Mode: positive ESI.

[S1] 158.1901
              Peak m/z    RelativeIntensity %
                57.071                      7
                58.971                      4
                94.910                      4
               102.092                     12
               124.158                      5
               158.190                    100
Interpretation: Ion formula C10H24N+; adduct and structure open. Observed at 2993 s.

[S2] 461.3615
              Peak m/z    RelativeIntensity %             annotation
                57.071                     88                C4H9+
                71.086                     75               C5H11+
                85.102                     75               C6H13+
                99.117                      5               C7H15+
               141.164                      2
               149.023                    100              C8H5O3+
               167.034                      5              C8H7O4+
               313.780                      2
               321.206                      2
Interpretation: [M+H]+ of C29H48O4; a weak lead is CC(C)CCCCCCCCOC(=O)c1ccccc1C(=O)OCCCCCCCC(C)C or something close to it. Observed at 2997 s.
Possible structures for C29H48O4 [M+H]+ (probability): 0.16 CC(C)CCCCCCCCOC(=O)c1ccccc1C(=O)OCCCCCCCC(C)C; 0.08 1-O-decyl 2-O-undecyl benzene-1,2-dicarboxylate, CCCCCCCCCCCOC(=O)c1ccccc1C(=O)OCCCCCCCCCC; 0.05 CC(C)CCCCCCCCCCOC(=O)c1ccccc1C(=O)OCCCCCC(C)C; 0.04 1-O-decyl 2-O-(9-methyldecyl) benzene-1,2-dicarboxylate, CCCCCCCCCCOC(=O)c1ccccc1C(=O)OCCCCCCCCC(C)C; 0.03 2-O-(8-methylnonyl) 1-O-undecyl benzene-1,2-dicarboxylate, CCCCCCCCCCCOC(=O)c1ccccc1C(=O)OCCCCCCCC(C)C; 0.64 something else

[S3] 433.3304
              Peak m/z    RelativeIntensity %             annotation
                53.003                      3
                57.071                     67                C4H9+
                63.044                      3
                63.979                      3
                71.086                     91               C5H11+
                85.102                     62               C6H13+
                92.012                      8
                99.118                      3
               127.148                      4               C9H19+
               149.023                    100              C8H5O3+
               152.931                      3
               167.034                      4              C8H7O4+
               300.231                      3
Interpretation: Ion C27H45O4+, likely [M+H]+ of C27H44O4; structure open. Observed at 3012 s.
Possible structures for C27H44O4 [M+H]+ (probability): 0.14 CC(C)CCCCCCCOC(=O)c1ccccc1C(=O)OCCCCCCC(C)C; 0.09 2-O-decyl 1-O-nonyl benzene-1,2-dicarboxylate, CCCCCCCCCCOC(=O)c1ccccc1C(=O)OCCCCCCCCC; 0.77 something else

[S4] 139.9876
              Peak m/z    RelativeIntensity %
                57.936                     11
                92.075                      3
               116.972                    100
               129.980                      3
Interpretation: Reads as inorganic or metal-containing ion. Observed at 3015 s.

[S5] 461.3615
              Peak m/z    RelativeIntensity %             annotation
                53.003                      3
                57.071                     92                C4H9+
                71.086                     81               C5H11+
                83.086                      4
                85.102                     87               C6H13+
                99.117                      6               C7H15+
               141.164                      3
               149.023                    100              C8H5O3+
               155.179                      2
               167.034                      4
               307.190                      3
               351.691                      2
               461.358                      2
Interpretation: [M+H]+ of C29H48O4; a weak lead is CC(C)CCCCCCCCOC(=O)c1ccccc1C(=O)OCCCCCCCC(C)C or something close to it. Observed at 3020 s.
Possible structures for C29H48O4 [M+H]+ (probability): 0.16 CC(C)CCCCCCCCOC(=O)c1ccccc1C(=O)OCCCCCCCC(C)C; 0.08 1-O-decyl 2-O-undecyl benzene-1,2-dicarboxylate, CCCCCCCCCCCOC(=O)c1ccccc1C(=O)OCCCCCCCCCC; 0.05 CC(C)CCCCCCCCCCOC(=O)c1ccccc1C(=O)OCCCCCC(C)C; 0.04 1-O-decyl 2-O-(9-methyldecyl) benzene-1,2-dicarboxylate, CCCCCCCCCCOC(=O)c1ccccc1C(=O)OCCCCCCCCC(C)C; 0.03 2-O-(8-methylnonyl) 1-O-undecyl benzene-1,2-dicarboxylate, CCCCCCCCCCCOC(=O)c1ccccc1C(=O)OCCCCCCCC(C)C; 0.64 something else

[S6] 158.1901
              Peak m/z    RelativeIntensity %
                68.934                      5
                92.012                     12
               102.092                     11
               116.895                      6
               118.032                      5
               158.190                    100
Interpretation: Ion formula C10H24N+; adduct and structure open. Observed at 3030 s.

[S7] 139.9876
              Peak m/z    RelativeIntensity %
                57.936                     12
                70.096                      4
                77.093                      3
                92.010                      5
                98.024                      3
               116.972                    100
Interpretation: Reads as inorganic or metal-containing ion. This scan alone may not settle the call. Observed at 3041 s.

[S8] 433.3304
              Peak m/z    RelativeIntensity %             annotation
                53.003                      4
                57.071                     63                C4H9+
                71.086                     96               C5H11+
                85.102                     76               C6H13+
                99.117                      3
               121.028                      2
               127.148                      3
               141.164                      3
               149.023                    100              C8H5O3+
               167.034                      5              C8H7O4+
               278.167                      2
               419.244                      2
Interpretation: Ion C27H45O4+, likely [M+H]+ of C27H44O4; structure open. Likely class: Benzene and substituted derivatives. Observed at 3054 s.
Possible structures for C27H44O4 [M+H]+ (probability): 0.14 CC(C)CCCCCCCOC(=O)c1ccccc1C(=O)OCCCCCCC(C)C; 0.09 2-O-decyl 1-O-nonyl benzene-1,2-dicarboxylate, CCCCCCCCCCOC(=O)c1ccccc1C(=O)OCCCCCCCCC; 0.77 something else

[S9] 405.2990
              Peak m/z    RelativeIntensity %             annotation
                56.918                      2
                57.071                     79                C4H9+
                61.072                      2
                70.942                      3
                71.086                     36               C5H11+
                85.102                     30               C6H13+
                91.966                      3
                92.011                      5
                99.117                      5               C7H15+
               149.023                    100              C8H5O3+
Interpretation: Ion C25H41O4+, likely [M+H]+ of C25H40O4; structure open. Observed at 3054 s.
Possible structures for C25H40O4 [M+H]+ (probability): 0.20 1-O-heptyl 2-O-(8-methylnonyl) benzene-1,2-dicarboxylate, CCCCCCCOC(=O)c1ccccc1C(=O)OCCCCCCCC(C)C; 0.10 CC(C)CCCCCCCOC(=O)c1ccccc1C(=O)OCCCCC(C)C (in silico); 0.05 CC(C)CCCCCCOC(=O)c1ccccc1C(=O)OCCCCCC(C)C; 0.04 CCCCCCCCCCOC(=O)c1ccccc1C(=O)OC(C(C)C)C(C)C; 0.61 something else

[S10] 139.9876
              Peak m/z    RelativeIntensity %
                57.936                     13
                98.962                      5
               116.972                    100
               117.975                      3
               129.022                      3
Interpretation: Reads as inorganic or metal-containing ion. Observed at 3064 s.

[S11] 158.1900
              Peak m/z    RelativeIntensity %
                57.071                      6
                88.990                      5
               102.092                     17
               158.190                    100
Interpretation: Ion formula C10H24N+; adduct and structure open. Observed at 3065 s.

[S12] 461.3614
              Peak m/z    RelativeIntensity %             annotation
                53.003                      5                C3HO+
                57.071                     89                C4H9+
                71.086                     84               C5H11+
                83.086                      2
                85.102                     88               C6H13+
                99.117                     10               C7H15+
               141.164                      5              C10H21+
               149.023                    100              C8H5O3+
               155.179                      3
               167.034                      6              C8H7O4+
               200.908                      2
               227.767                      2
               303.195                      2
               316.278                      3
               321.207                      2
               461.362                      3            precursor
Interpretation: [M+H]+ of C29H48O4; a weak lead is CC(C)CCCCCCCCOC(=O)c1ccccc1C(=O)OCCCCCCCC(C)C or something close to it. Observed at 3075 s.
Possible structures for C29H48O4 [M+H]+ (probability): 0.16 CC(C)CCCCCCCCOC(=O)c1ccccc1C(=O)OCCCCCCCC(C)C; 0.08 1-O-decyl 2-O-undecyl benzene-1,2-dicarboxylate, CCCCCCCCCCCOC(=O)c1ccccc1C(=O)OCCCCCCCCCC; 0.05 CC(C)CCCCCCCCCCOC(=O)c1ccccc1C(=O)OCCCCCC(C)C; 0.04 1-O-decyl 2-O-(9-methyldecyl) benzene-1,2-dicarboxylate, CCCCCCCCCCOC(=O)c1ccccc1C(=O)OCCCCCCCCC(C)C; 0.03 2-O-(8-methylnonyl) 1-O-undecyl benzene-1,2-dicarboxylate, CCCCCCCCCCCOC(=O)c1ccccc1C(=O)OCCCCCCCC(C)C; 0.64 something else

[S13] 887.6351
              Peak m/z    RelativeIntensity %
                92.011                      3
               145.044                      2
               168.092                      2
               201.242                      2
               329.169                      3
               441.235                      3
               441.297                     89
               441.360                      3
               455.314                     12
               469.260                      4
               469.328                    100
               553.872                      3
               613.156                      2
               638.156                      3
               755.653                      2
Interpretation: Ion formula C54H88NaO8+; adduct and structure open. This ion alone may not settle the call. Observed at 3077 s.

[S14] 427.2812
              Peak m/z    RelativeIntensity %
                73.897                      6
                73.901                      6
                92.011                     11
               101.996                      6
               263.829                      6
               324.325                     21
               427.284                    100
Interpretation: Ion formula C25H40NaO4+; adduct and structure open. This ion alone may not settle the call. Observed at 3078 s.

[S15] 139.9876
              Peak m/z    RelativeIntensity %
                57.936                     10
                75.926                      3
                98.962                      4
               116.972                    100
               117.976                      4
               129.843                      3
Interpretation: Reads as inorganic or metal-containing ion. Observed at 3087 s.

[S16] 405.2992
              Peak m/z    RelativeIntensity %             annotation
                57.071                     81                C4H9+
                69.012                      3
                71.086                     33               C5H11+
                72.106                      3
                85.102                     26               C6H13+
                92.012                      4
               149.023                    100              C8H5O3+
               255.141                      3
Interpretation: Ion C25H41O4+, likely [M+H]+ of C25H40O4; structure open. Observed at 3089 s.
Possible structures for C25H40O4 [M+H]+ (probability): 0.20 1-O-heptyl 2-O-(8-methylnonyl) benzene-1,2-dicarboxylate, CCCCCCCOC(=O)c1ccccc1C(=O)OCCCCCCCC(C)C; 0.10 CC(C)CCCCCCCOC(=O)c1ccccc1C(=O)OCCCCC(C)C (in silico); 0.05 CC(C)CCCCCCOC(=O)c1ccccc1C(=O)OCCCCCC(C)C; 0.04 CCCCCCCCCCOC(=O)c1ccccc1C(=O)OC(C(C)C)C(C)C; 0.61 something else

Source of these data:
Instrument: Q Exactive
Material: sewage sludge
Method: iterative inclusion list acquisition
Study: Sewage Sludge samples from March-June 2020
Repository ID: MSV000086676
